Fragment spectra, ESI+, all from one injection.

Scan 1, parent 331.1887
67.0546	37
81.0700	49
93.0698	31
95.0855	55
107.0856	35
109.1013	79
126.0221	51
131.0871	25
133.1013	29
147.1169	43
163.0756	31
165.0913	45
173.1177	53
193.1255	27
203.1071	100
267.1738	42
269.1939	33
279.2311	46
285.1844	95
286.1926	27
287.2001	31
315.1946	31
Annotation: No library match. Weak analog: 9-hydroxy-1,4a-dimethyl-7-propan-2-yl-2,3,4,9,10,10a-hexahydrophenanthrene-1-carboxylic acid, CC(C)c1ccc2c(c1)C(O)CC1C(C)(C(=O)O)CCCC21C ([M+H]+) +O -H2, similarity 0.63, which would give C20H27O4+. Candidate ion formulas, none certain: C20H27O4+ (score 0.37, explains 81%). Neutral losses: CO2 to 287.2001, CH2O2 to 285.1844, CH2O2 + H2O to 267.1738. By mass alone: 147.1169 C11H15+, 133.1013 C10H13+, 109.1013 C8H13+, 107.0856 C8H11+, 95.0855 C7H11+, 93.0698 C7H9+, 81.0700 C6H9+, 67.0546 C5H7+. Retention time: 278 s.

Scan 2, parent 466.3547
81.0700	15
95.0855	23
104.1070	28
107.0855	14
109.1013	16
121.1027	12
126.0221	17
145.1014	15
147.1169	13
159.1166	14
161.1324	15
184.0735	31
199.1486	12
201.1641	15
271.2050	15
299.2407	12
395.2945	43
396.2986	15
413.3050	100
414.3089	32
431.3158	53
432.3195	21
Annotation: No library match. Candidate ion formulas, none certain: C27H48NO5+ (score 0.18, explains 77%). Neutral losses: H2O + NH3 to 431.3158. By mass alone: 161.1324 C12H17+, 159.1166 C12H15+, 147.1169 C11H15+, 145.1014 C11H13+, 109.1013 C8H13+, 107.0855 C8H11+, 104.1070 C5H14NO+, 95.0855 C7H11+, 81.0700 C6H9+. Commonly read as 104.1070 (choline), though other structures fit. Retention time: 284 s.

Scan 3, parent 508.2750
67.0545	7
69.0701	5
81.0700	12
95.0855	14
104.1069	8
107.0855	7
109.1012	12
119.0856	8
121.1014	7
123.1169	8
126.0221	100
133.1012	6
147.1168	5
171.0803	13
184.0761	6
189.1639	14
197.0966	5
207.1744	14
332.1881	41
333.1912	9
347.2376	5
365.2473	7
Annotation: Best ion formula, uncertain: C27H42NO6S+. Retention time: 293 s.
Assigned peaks: 365.2473 C25H33O2+; 347.2376 C25H31O+; 207.1744 C14H23O+; 197.0966 C14H13O+; 189.1639 C14H21+; 184.0761 C12H10NO+; 171.0803 C12H11O+; 147.1168 C11H15+; 133.1012 C10H13+; 126.0221 C2H8NO3S+; 123.1169 C9H15+; 121.1014 C9H13+; 119.0856 C9H11+; 109.1012 C8H13+; 107.0855 C8H11+; 104.1069 C5H14NO+; 95.0855 C7H11+; 81.0700 C6H9+; 69.0701 C5H9+; 67.0545 C5H7+

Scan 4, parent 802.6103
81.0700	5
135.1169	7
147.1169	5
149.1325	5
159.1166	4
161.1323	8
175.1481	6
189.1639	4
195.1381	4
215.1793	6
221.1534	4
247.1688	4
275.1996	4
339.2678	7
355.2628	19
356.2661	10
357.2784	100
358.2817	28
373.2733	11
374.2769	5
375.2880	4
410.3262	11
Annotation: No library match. No confident formula. By mass alone: 161.1323 C12H17+, 149.1325 C11H17+, 147.1169 C11H15+, 135.1169 C10H15+. Retention time: 298 s.

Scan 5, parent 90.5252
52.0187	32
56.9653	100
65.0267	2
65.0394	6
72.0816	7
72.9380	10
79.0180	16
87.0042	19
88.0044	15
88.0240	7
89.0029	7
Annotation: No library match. No confident formula. Retention time: 301 s.

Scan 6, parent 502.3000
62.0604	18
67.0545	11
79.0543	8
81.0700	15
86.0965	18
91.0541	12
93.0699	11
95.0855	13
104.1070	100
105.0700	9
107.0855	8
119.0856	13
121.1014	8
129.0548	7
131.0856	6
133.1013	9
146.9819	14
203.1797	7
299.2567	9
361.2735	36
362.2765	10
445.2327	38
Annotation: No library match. Candidate ion formulas, none certain: C25H44NO9+ (score 0.44, explains 91%). By mass alone: 133.1013 C10H13+, 131.0856 C10H11+, 121.1014 C9H13+, 119.0856 C9H11+, 107.0855 C8H11+, 105.0700 C8H9+, 104.1070 C5H14NO+, 95.0855 C7H11+, 93.0699 C7H9+, 91.0541 C7H7+, 86.0965 C5H12N+, 81.0700 C6H9+, 79.0543 C6H7+, 67.0545 C5H7+, 62.0604 C2H8NO+. Commonly read as 104.1070 (choline), 86.0965 (leucine or isoleucine immonium), though other structures fit. Retention time: 305 s.

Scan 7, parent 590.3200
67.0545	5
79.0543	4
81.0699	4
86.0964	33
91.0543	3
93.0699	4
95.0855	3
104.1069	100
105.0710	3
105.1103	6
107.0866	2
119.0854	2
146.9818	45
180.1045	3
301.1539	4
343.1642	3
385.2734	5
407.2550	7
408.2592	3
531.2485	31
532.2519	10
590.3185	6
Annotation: Tentatively the lipid LPC 22:6 (C30H50NO7P, [M+Na]+). Retention time: 306 s.
Assigned peaks: 590.3185 C30H50NNaO7P+ precursor; 531.2485 C27H41NaO7P+ (loss of C3H9N); 146.9818 C2H5NaO4P+; 104.1069 C5H14NO+; 93.0699 C7H9+; 86.0964 C5H12N+; 67.0545 C5H7+

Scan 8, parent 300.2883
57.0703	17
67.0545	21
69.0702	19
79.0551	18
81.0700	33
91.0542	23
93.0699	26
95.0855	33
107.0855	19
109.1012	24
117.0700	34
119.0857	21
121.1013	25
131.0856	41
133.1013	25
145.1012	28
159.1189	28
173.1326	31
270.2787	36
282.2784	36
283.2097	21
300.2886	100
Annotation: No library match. Candidate ion formulas, none certain: C18H38NO2+ (score 0.78, explains 85%). Top candidate: [M+H]+ of C18H37NO2. If C18H38NO2+: fragments: 282.2784 C18H36NO+, 270.2787 C17H36NO+, 133.1013 C10H13+, 121.1013 C9H13+, 119.0857 C9H11+, 109.1012 C8H13+, 107.0855 C8H11+, 95.0855 C7H11+, 93.0699 C7H9+, 91.0542 C7H7+, 81.0700 C6H9+, 79.0551 C6H7+, 69.0702 C5H9+, 67.0545 C5H7+, 57.0703 C4H9+. Neutral losses: H2O to 282.2784, CH2O to 270.2787. Retention time: 309 s.

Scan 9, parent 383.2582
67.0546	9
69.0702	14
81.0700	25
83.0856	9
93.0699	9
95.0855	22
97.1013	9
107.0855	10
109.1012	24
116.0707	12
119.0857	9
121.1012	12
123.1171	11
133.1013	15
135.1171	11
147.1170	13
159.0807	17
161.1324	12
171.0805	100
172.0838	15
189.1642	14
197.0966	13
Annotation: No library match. No confident formula. By mass alone: 161.1324 C12H17+, 147.1170 C11H15+, 135.1171 C10H15+, 133.1013 C10H13+, 123.1171 C9H15+, 121.1012 C9H13+, 119.0857 C9H11+, 116.0707 C5H10NO2+, 109.1012 C8H13+, 107.0855 C8H11+, 97.1013 C7H13+, 95.0855 C7H11+, 93.0699 C7H9+, 83.0856 C6H11+, 81.0700 C6H9+, 69.0702 C5H9+, 67.0546 C5H7+. Retention time: 320 s.

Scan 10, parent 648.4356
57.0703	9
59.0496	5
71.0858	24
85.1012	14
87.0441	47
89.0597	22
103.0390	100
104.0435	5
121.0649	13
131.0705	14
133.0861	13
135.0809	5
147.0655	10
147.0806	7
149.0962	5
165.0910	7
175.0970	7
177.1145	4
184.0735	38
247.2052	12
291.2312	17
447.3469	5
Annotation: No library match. No confident formula. By mass alone: 103.0390 C4H7O3+, 89.0597 C4H9O2+, 87.0441 C4H7O2+, 85.1012 C6H13+, 71.0858 C5H11+, 57.0703 C4H9+. Commonly read as 89.0597 (polyethylene glycol unit), though other structures fit. Retention time: 327 s.

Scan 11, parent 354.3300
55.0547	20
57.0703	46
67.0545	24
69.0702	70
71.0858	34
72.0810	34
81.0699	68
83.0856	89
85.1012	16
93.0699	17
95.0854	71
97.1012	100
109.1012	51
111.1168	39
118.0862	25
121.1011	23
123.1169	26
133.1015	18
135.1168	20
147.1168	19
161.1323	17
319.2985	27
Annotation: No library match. No confident formula. By mass alone: 147.1168 C11H15+, 135.1168 C10H15+, 133.1015 C10H13+, 123.1169 C9H15+, 121.1011 C9H13+, 118.0862 C5H12NO2+, 111.1168 C8H15+, 109.1012 C8H13+, 97.1012 C7H13+, 95.0854 C7H11+, 93.0699 C7H9+, 85.1012 C6H13+, 83.0856 C6H11+, 81.0699 C6H9+, 72.0810 C4H10N+, 71.0858 C5H11+, 69.0702 C5H9+, 67.0545 C5H7+, 57.0703 C4H9+, 55.0547 C4H7+. Retention time: 347 s.

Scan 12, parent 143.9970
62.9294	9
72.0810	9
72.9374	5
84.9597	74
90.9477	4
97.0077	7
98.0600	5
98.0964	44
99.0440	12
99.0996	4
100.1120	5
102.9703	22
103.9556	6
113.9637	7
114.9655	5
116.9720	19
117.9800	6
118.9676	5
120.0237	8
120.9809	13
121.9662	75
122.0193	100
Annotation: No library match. No confident formula. Retention time: 493 s.

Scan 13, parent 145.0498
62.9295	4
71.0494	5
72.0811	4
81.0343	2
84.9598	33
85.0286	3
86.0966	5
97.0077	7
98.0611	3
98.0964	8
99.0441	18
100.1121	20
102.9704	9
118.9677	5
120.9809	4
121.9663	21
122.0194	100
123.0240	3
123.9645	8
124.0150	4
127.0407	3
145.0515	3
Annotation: Ion formula C6H9O4+; adduct and structure open. Much of the strong signal is not assigned to this ion. Retention time: 540 s.

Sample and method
Source: Mus musculus
Acquired on: Q Exactive
Time: age 11 weeks
Treatment: intermittent hypoxia and hypercapnia
Material: feces
Method: RPLC positive mode Q Exactive
Genotype: Ldlr knockout
Medium: high-fat diet
Health: obstructive sleep apnea model
Dataset: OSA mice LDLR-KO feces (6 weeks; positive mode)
